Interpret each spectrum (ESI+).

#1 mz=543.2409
69.034[1.80][C4H5O+] 81.070[1.60][C6H9+] 85.029[2.80][C4H5O2+] 85.065[3.40][C5H9O+] 93.070[1.90][C7H9+] 95.086[2.00][C7H11+] 97.029[1.60][C5H5O2+] 107.086[1.50][C8H11+] 109.101[2.40][C8H13+] 121.101[2.60][C9H13+] 137.096[4.30][C9H13O+] 165.091[2.10][C10H13O2+] 177.055[1.60][C10H9O3+] 231.159[1.50][C12H23O4+] 333.080[1.90][C11H18NaO10+] 405.135[3.00] 411.199[1.70][C19H32NaO8+] 543.240[100.00][C24H40NaO12+ precursor]
ID: Tentative composition C24H40NaO12+. (p = 0.51). Collision energy 27.5.

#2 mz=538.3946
55.055[11.30][C4H7+] 57.034[4.50][C3H5O+] 57.071[66.31][C4H9+] 61.029[4.60][C2H5O2+] 67.055[19.80][C5H7+] 69.070[13.40][C5H9+] 71.086[58.50][C5H11+] 81.070[25.81][C6H9+] 83.086[10.90][C6H11+] 85.102[27.71][C6H13+] 95.086[39.11][C7H11+] 97.101[14.29][C7H13+] 109.101[18.40][C8H13+] 123.117[7.90][C9H15+] 267.267[22.80] 341.304[100.00][C21H41O3+] 359.315[20.40][C21H43O4+]
ID: Likely the lipid MGMG 18:0 (C27H52O9, [M+NH4]+). (p = 0.83). Collision energy 27.5.

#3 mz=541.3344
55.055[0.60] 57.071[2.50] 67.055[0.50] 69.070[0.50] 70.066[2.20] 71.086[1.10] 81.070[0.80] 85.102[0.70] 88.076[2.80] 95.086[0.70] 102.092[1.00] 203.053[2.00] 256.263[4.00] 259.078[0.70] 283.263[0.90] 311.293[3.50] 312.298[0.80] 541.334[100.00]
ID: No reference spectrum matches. No formula scored well. By mass alone: 102.092 C5H12NO+, 95.086 C7H11+, 88.076 C4H10NO+, 85.102 C6H13+, 81.070 C6H9+, 70.066 C4H8N+, 69.070 C5H9+, 67.055 C5H7+. Commonly read as 70.066 (proline immonium), though other structures fit. Collision energy 27.5.

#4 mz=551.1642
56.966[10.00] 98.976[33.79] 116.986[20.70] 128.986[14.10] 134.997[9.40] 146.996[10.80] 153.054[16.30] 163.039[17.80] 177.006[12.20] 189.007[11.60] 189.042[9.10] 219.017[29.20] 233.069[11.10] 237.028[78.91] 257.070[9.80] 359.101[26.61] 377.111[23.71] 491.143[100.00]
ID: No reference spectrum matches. No formula scored well. Precursor loses C2H4O2 to 491.143. By mass alone: 153.054 C8H9O3+. Collision energy 27.5.

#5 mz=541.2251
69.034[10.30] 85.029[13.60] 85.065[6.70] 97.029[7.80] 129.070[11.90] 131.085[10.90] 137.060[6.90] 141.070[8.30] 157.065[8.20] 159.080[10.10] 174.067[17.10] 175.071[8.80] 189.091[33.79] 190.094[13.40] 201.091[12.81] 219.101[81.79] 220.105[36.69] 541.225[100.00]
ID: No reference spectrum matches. No formula scored well. By mass alone: 141.070 C11H9+, 131.085 C10H11+, 129.070 C10H9+, 97.029 C5H5O2+, 85.065 C5H9O+, 85.029 C4H5O2+. Collision energy 27.5.

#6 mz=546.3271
69.034[6.70][C4H5O+] 69.071[7.50][C5H9+] 81.070[13.70][C6H9+] 85.029[18.10][C4H5O2+] 85.065[100.00][C5H9O+] 93.070[8.10][C7H9+] 97.029[6.60][C5H5O2+] 105.070[8.70][C8H9+] 113.060[39.89][C6H9O2+] 145.101[11.50][C11H13+] 157.101[9.20][C12H13+] 159.117[8.50][C12H15+] 197.132[9.20][C15H17+] 201.163[10.10][C15H21+] 313.214[8.70] 331.227[16.50] 349.237[64.40][C21H33O4+] 511.288[7.40]
ID: Tentative composition C27H48NO10+. (p = 0.61). Collision energy 27.5.

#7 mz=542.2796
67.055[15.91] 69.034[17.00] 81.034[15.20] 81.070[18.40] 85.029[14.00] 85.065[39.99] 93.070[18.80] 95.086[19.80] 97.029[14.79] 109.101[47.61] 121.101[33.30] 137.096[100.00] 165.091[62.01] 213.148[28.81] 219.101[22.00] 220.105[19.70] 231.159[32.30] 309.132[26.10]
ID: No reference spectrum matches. No formula scored well. By mass alone: 137.096 C9H13O+, 121.101 C9H13+, 109.101 C8H13+, 97.029 C5H5O2+, 95.086 C7H11+, 93.070 C7H9+, 85.065 C5H9O+, 85.029 C4H5O2+, 81.070 C6H9+, 81.034 C5H5O+. Collision energy 27.5.

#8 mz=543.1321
96.045[0.50] 176.080[0.50] 240.862[0.60] 251.212[0.50] 381.078[10.10][C15H18NaO10+] 543.131[100.00][C21H28NaO15+ precursor]
ID: Tentative composition C21H28NaO15+. (p = 0.86). Collision energy 27.5.

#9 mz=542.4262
55.055[4.70][C4H7+] 57.071[52.10][C4H9+] 71.086[32.59][C5H11+] 73.065[7.40][C4H9O+] 85.102[21.00][C6H13+] 87.044[5.10][C4H7O2+] 89.060[100.00][C4H9O2+] 107.071[4.90][C4H11O3+] 133.086[30.59][C6H13O3+] 177.112[14.60][C8H17O4+] 243.231[9.00] 287.258[4.80][C17H35O3+] 371.226[6.00] 525.400[20.10][C27H57O9+ (NH3 lost)] 542.423[5.80][C27H60NO9+ precursor]
ID: Tentatively CCCCCCCCCCCOCCOCCOCCOCCOCCOCCOCCOCCO or a related isomer (C27H56O9, [M+NH4]+). Class: Organooxygen compounds. (p = 0.60). Collision energy 27.5.
Structure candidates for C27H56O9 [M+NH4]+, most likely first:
CCCCCCCCCCCOCCOCCOCCOCCOCCOCCOCCOCCO (0.60)
none of these (0.40)

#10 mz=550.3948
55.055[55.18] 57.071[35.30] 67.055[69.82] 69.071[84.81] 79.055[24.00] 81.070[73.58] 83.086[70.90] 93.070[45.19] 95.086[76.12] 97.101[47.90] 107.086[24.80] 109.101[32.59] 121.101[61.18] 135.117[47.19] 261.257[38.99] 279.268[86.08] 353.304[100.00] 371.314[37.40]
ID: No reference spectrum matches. No formula scored well. By mass alone: 135.117 C10H15+, 121.101 C9H13+, 109.101 C8H13+, 107.086 C8H11+, 97.101 C7H13+, 95.086 C7H11+, 93.070 C7H9+, 83.086 C6H11+, 81.070 C6H9+, 79.055 C6H7+. Collision energy 27.5.

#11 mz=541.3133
54.004[0.60] 54.053[0.60] 57.071[0.70][C4H9+] 81.070[0.80][C6H9+] 91.055[0.90][C7H7+] 95.086[1.30][C7H11+] 105.070[0.70][C8H9+] 119.085[0.80][C9H11+] 145.102[0.70] 185.129[0.80] 284.135[0.80] 347.790[0.80] 356.927[0.80] 541.312[100.00][C30H46NaO7+ precursor]
ID: Tentative composition C30H46NaO7+. (p = 0.87). Collision energy 27.5.

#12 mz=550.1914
69.034[8.10][C4H5O+] 81.034[7.60][C5H5O+] 81.070[6.20][C6H9+] 85.029[6.60][C4H5O2+] 89.039[4.20][C7H5+] 93.070[4.50][C7H9+] 97.029[5.40][C5H5O2+] 105.070[6.70][C8H9+] 107.086[5.50][C8H11+] 117.034[21.50][C8H5O+] 119.085[6.00][C9H11+] 145.028[73.00][C9H5O2+] 145.101[4.20][C11H13+] 149.060[10.10][C9H9O2+] 177.054[100.00][C10H9O3+] 321.096[4.50] 339.106[6.50]
ID: Tentatively COc1cc(C=CC(=O)OC2C(O)C(O)C(OC(=O)C=Cc3ccc(O)c(OC)c3)C(O)C2O)ccc1O or a related isomer (C26H28O12, [M+NH4]+). (p = 0.51). Collision energy 27.5.

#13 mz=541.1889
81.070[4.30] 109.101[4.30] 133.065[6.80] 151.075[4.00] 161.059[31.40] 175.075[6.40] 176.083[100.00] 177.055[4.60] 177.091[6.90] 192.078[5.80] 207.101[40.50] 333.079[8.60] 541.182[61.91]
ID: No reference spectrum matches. Tentative formulas, best first: C23H34NaO13+ 0.56; C29H33O8S+ 0.38. The first would be C23H34O13 as [M+Na]+. If C23H34NaO13+: peaks explained: 333.079 C11H18NaO10+, 207.101 C12H15O3+, 177.091 C11H13O2+, 177.055 C10H9O3+, 175.075 C11H11O2+, 161.059 C10H9O2+, 151.075 C9H11O2+, 133.065 C9H9O+, 109.101 C8H13+, 81.070 C6H9+. Collision energy 27.5.

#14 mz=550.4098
55.019[17.60][C3H3O+] 55.055[22.30][C4H7+] 57.034[26.10][C3H5O+] 67.055[100.00][C5H7+] 69.071[26.10][C5H9+] 79.055[68.90][C6H7+] 81.070[72.71][C6H9+] 83.050[26.49][C5H7O+] 91.054[31.30][C7H7+] 93.070[77.49][C7H9+] 95.086[47.51][C7H11+] 107.086[45.41][C8H11+] 109.101[20.00][C8H13+] 121.101[26.00][C9H13+] 135.117[45.00][C10H15+] 255.159[54.69][C14H23O4+] 335.257[66.70] 515.373[66.21][C32H51O5+ (H2O + NH3 lost)]
ID: Tentative composition C32H56NO6+. Collision energy 27.5.

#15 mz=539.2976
82.074[0.80] 83.030[0.70] 87.890[0.70] 95.086[1.30][C7H11+] 107.085[1.30][C8H11+] 167.068[1.00][C7H12NaO3+] 370.379[0.90] 395.219[15.70][C23H32NaO4+] 539.297[100.00][C30H44NaO7+ precursor]
ID: Tentative composition C30H44NaO7+. (p = 0.89). Collision energy 27.5.
Structure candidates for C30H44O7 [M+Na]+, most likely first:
Adynerin, COC1CC(OC2CCC3(C)C(CCC45OC46CCC(C4=CC(=O)OC4)C6(C)CCC35)C2)OC(C)C1O (0.42)
COC1CC(C(O)OC2CCC3(C)C(CCC45OC46CCC(C4=CC(=O)OC4)C6(C)CCC35)C2)OC1C (0.22)
none of these (0.36)

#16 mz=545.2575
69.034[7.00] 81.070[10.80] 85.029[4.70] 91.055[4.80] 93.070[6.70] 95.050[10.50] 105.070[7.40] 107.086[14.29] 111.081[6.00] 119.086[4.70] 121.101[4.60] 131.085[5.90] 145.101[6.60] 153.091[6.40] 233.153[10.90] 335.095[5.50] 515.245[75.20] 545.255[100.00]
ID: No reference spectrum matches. Tentative formulas, best first: C24H42NaO12+ 0.10. By mass alone: 145.101 C11H13+, 131.085 C10H11+, 121.101 C9H13+, 119.086 C9H11+, 111.081 C7H11O+, 107.086 C8H11+, 105.070 C8H9+, 95.050 C6H7O+, 93.070 C7H9+, 91.055 C7H7+, 85.029 C4H5O2+, 81.070 C6H9+. Collision energy 27.5.

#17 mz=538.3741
69.034[17.50][C4H5O+] 81.070[9.20][C6H9+] 93.070[11.30][C7H9+] 95.050[11.00][C6H7O+] 95.086[11.10][C7H11+] 105.070[15.60][C8H9+] 107.086[13.60][C8H11+] 109.101[7.60][C8H13+] 113.060[16.50][C6H9O2+] 119.086[10.20][C9H11+] 121.101[100.00][C9H13+] 123.080[76.51][C8H11O+] 147.117[12.90][C11H15+] 165.127[13.40][C11H17O+] 187.148[14.90][C14H19+] 241.194[9.20] 259.205[18.01][C18H27O+] 305.210[79.59][C19H29O3+]
ID: Tentative composition C30H52NO7+. (p = 0.58). Collision energy 27.5.
Structure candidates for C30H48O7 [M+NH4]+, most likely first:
CCC(O)C(C)C=CCC(C)C=CC=C(C)C1OC(=O)CC(O)CCC(C)(O)C(OC(C)=O)C=CC1C (0.15)
none of these (0.85)

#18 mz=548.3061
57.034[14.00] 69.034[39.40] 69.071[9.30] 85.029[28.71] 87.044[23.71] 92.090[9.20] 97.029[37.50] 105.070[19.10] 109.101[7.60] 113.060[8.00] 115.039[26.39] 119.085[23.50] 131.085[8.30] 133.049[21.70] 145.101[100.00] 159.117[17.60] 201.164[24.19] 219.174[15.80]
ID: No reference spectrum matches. No formula scored well. By mass alone: 159.117 C12H15+, 145.101 C11H13+, 119.085 C9H11+, 115.039 C5H7O3+, 113.060 C6H9O2+, 109.101 C8H13+, 105.070 C8H9+, 97.029 C5H5O2+, 87.044 C4H7O2+, 85.029 C4H5O2+. Collision energy 27.5.

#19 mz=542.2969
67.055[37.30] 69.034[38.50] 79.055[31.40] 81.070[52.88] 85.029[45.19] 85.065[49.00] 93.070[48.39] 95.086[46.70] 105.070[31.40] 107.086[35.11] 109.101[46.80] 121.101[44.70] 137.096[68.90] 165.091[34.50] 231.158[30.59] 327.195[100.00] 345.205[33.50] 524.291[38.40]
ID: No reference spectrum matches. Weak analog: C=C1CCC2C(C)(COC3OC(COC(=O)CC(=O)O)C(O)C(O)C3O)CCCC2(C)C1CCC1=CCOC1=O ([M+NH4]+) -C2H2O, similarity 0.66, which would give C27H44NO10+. No formula scored well. By mass alone: 137.096 C9H13O+, 121.101 C9H13+, 109.101 C8H13+, 107.086 C8H11+, 105.070 C8H9+, 95.086 C7H11+, 93.070 C7H9+, 85.065 C5H9O+, 85.029 C4H5O2+, 81.070 C6H9+, 79.055 C6H7+. Collision energy 27.5.

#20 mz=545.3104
57.034[19.80][C3H5O+] 57.071[10.40][C4H9+] 67.055[81.59][C5H7+] 69.034[100.00][C4H5O+] 71.050[21.40][C4H7O+] 83.050[12.20][C5H7O+] 85.065[9.00][C5H9O+] 93.070[7.00][C7H9+] 95.049[86.72][C6H7O+] 105.070[8.30][C8H9+] 107.086[7.60][C8H11+] 113.060[99.22][C6H9O2+] 119.086[7.40][C9H11+] 131.085[7.00][C10H11+] 159.117[6.20][C12H15+] 337.216[27.39][C23H29O2+] 355.226[31.30] 373.236[32.30][C23H33O4+]
ID: Likely formula C31H44O8 ([M+H]+, ion C31H45O8+). Class: Steroids and steroid derivatives. (p = 0.85). Collision energy 27.5.

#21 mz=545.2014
85.029[12.00][C4H5O2+] 105.070[16.00][C8H9+] 133.065[9.80][C9H9O+] 137.059[80.81][C8H9O2+] 161.059[52.00][C10H9O2+] 199.075[20.70][C13H11O2+] 202.077[19.40][C16H10+•] 203.085[32.69][C16H11+] 220.088[10.90][C16H12O+•] 231.080[46.70][C17H11O+] 232.088[11.00][C17H12O+•] 248.082[25.39] 259.075[34.59] 260.082[24.69][C18H12O2+•] 263.106[23.00][C18H15O2+] 276.078[20.10][C18H12O3+•] 291.101[100.00] 323.127[52.00]
ID: Ion formula C28H33O11+; adduct and structure open. (p = 0.99). Collision energy 27.5.

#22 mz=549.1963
85.029[34.59][C4H5O2+] 107.049[19.49][C7H7O+] 131.049[19.60][C9H7O+] 167.070[100.00][C9H11O3+] 191.070[27.20][C11H11O3+] 217.085[16.39] 247.075[16.30][C17H11O2+] 277.085[16.70] 279.101[17.30][C18H15O3+] 305.080[32.01] 307.096[16.50][C19H15O4+] 319.097[22.09] 337.107[34.79][C20H17O5+] 339.123[20.90][C20H19O5+] 351.122[38.40][C21H19O5+] 357.132[28.49] 369.133[31.49][C21H21O6+] 387.142[19.20]
ID: Likely formula C27H32O12 ([M+H]+, ion C27H33O12+). Class: 2-arylbenzofuran flavonoids. (p = 0.74). Collision energy 27.5.
Structure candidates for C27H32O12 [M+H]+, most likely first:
COc1cc(C2Oc3c(OC)cc(C=CC=O)cc3C2COC2OC(CO)C(O)C(O)C2O)cc(OC)c1O (0.29)
none of these (0.71)

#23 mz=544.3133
69.034[28.59][C4H5O+] 81.070[28.59][C6H9+] 85.029[45.29][C4H5O2+] 105.070[32.50][C8H9+] 109.102[21.50][C8H13+] 131.086[23.50][C10H11+] 137.096[38.79][C9H13O+] 143.086[24.50][C11H11+] 145.101[27.91][C11H13+] 155.085[23.21][C12H11+] 157.101[57.52][C12H13+] 159.117[35.40][C12H15+] 165.091[30.00][C10H13O2+] 183.117[42.50][C14H15+] 199.148[23.40][C15H19+] 293.190[21.00][C21H25O+] 311.200[100.00] 329.211[48.00]
ID: Tentative composition C27H46NO10+. (p = 0.63). Collision energy 27.5.

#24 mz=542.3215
55.055[29.91][C4H7+] 57.034[12.70][C3H5O+] 67.055[60.21][C5H7+] 69.071[33.59][C5H9+] 71.073[15.20] 79.055[14.10][C6H7+] 81.070[49.10][C6H9+] 83.086[20.90][C6H11+] 86.097[66.60][C5H12N+] 93.070[13.31][C7H9+] 95.086[39.89][C7H11+] 107.086[7.40][C8H11+] 109.101[21.20][C8H13+] 119.085[13.20][C9H11+] 146.981[85.11][C2H5NaO4P+] 337.272[19.40][C19H38NaO3+] 483.247[100.00] 542.320[95.70][C26H50NNaO7P+ precursor]
ID: Ion formula C26H50NNaO7P+; adduct and structure open. Class: Glycerophospholipids. (p = 0.97). Collision energy 27.5.

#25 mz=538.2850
69.034[9.60][C4H5O+] 81.070[6.30][C6H9+] 85.029[5.60][C4H5O2+] 107.086[14.50][C8H11+] 121.101[6.10][C9H13+] 133.101[5.90][C10H13+] 135.080[6.00][C9H11O+] 147.117[6.20][C11H15+] 168.078[9.50] 173.132[7.00][C13H17+] 178.098[20.10][C11H14O2+•] 179.070[8.80][C10H11O3+] 179.143[11.70][C12H19O+] 181.085[25.71][C10H13O3+] 191.143[13.10][C13H19O+] 194.093[22.90][C11H14O3+•] 209.117[100.00][C12H17O3+] 209.153[7.00]
ID: Tentative composition C24H44NO12+. The call may need more than this one scan. (p = 0.63). Collision energy 27.5.

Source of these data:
Species named by the depositors: Crataegus pinnatifida
Acquired on: Q Exactive
Title: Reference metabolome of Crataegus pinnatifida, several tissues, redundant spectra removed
